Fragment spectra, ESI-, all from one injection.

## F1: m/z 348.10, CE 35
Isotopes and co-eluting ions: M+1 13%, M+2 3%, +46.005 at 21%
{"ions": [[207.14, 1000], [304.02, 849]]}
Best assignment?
Best ion formula, uncertain: C16H18N3O4S-. This scan alone may not settle the call. Retention time: 8.8 min.

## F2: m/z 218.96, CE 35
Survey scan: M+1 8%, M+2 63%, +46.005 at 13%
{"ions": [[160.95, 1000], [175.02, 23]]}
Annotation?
Best ion formula, uncertain: C8H5Cl2O3-. This scan alone may not settle the call. Retention time: 8.8 min.

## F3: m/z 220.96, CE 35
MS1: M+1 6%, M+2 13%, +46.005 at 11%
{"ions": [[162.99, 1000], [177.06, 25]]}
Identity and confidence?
The ion is C8H5Cl2O3-. The selected precursor is its M+2 isotope peak. Retention time: 8.8 min.

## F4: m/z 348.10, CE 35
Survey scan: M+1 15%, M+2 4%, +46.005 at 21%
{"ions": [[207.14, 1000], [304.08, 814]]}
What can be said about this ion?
Best ion formula, uncertain: C16H18N3O4S-. This scan alone may not settle the call. Retention time: 8.8 min.

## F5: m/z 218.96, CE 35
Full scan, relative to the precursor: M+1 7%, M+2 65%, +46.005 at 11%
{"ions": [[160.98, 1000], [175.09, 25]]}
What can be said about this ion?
Best ion formula, uncertain: C8H5Cl2O3-. This scan alone may not settle the call. Retention time: 8.8 min.

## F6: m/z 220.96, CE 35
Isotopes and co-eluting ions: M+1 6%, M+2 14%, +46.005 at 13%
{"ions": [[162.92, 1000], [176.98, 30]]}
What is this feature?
The ion is C8H5Cl2O3-. The selected precursor is its M+2 isotope peak. Retention time: 8.9 min.

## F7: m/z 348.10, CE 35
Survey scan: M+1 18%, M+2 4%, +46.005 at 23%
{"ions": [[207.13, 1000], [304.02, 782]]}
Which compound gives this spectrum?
Best ion formula, uncertain: C16H18N3O4S-. This scan alone may not settle the call. Retention time: 8.9 min.

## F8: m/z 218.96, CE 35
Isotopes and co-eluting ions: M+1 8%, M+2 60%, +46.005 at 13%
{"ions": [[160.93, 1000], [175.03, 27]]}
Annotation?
Best ion formula, uncertain: C8H5Cl2O3-. This scan alone may not settle the call. Retention time: 8.9 min.

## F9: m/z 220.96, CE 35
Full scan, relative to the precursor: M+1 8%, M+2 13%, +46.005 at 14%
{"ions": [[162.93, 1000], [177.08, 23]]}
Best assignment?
The ion is C8H5Cl2O3-. The selected precursor is its M+2 isotope peak. Retention time: 8.9 min.

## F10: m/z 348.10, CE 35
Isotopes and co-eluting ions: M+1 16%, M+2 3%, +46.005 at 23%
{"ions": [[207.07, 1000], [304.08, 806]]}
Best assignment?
Best ion formula, uncertain: C16H18N3O4S-. This scan alone may not settle the call. Retention time: 8.9 min.

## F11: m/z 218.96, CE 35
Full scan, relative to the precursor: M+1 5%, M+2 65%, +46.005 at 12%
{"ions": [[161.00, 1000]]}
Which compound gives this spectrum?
Best ion formula, uncertain: C8H5Cl2O3-. This scan alone may not settle the call. Retention time: 8.9 min.

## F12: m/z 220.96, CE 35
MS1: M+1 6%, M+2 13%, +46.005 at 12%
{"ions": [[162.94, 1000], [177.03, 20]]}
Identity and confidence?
Best ion formula, uncertain: C8H5Cl2O3-. The selected precursor is its M+2 isotope peak. Retention time: 8.9 min.

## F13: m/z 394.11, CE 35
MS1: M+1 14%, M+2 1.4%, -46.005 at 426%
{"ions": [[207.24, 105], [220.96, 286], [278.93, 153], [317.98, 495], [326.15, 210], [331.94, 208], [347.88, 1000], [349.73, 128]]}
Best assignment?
Best ion formula, uncertain: C17H20N3O6S-. This ion alone may not settle the call. Retention time: 8.9 min.

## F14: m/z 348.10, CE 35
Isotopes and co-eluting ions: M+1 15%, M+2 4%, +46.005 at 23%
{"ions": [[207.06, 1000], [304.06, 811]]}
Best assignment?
[M-H]- of C16H19N3O4S; a weak lead is Ampicillin, CC1(C)SC2C(NC(=O)C(N)c3ccccc3)C(=O)N2C1C(=O)O or something close to it. This scan alone may not settle the call. Retention time: 8.9 min.
Possible structures for C16H19N3O4S [M-H]- (probability): 56% Ampicillin, CC1(C)SC2C(NC(=O)C(N)c3ccccc3)C(=O)N2C1C(=O)O; 6% CC1(C)SC2CN(NC(=O)Cc3ccccc3)C(=O)N2C1C(=O)O; 6% Penicillin T, CC1(C)SC2C(NC(=O)Cc3ccc(N)cc3)C(=O)N2C1C(=O)O; 4% cephradine, CC1=C(C(=O)O)N2C(=O)C(NC(=O)C(N)C3=CCC=CC3)C2SC1; 28% something else

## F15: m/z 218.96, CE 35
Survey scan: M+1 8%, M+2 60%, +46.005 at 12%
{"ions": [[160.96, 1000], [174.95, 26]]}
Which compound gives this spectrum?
Best ion formula, uncertain: C8H5Cl2O3-. This scan alone may not settle the call. Retention time: 8.9 min.

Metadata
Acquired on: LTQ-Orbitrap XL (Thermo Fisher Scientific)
This injection: a blank or control run
Dataset: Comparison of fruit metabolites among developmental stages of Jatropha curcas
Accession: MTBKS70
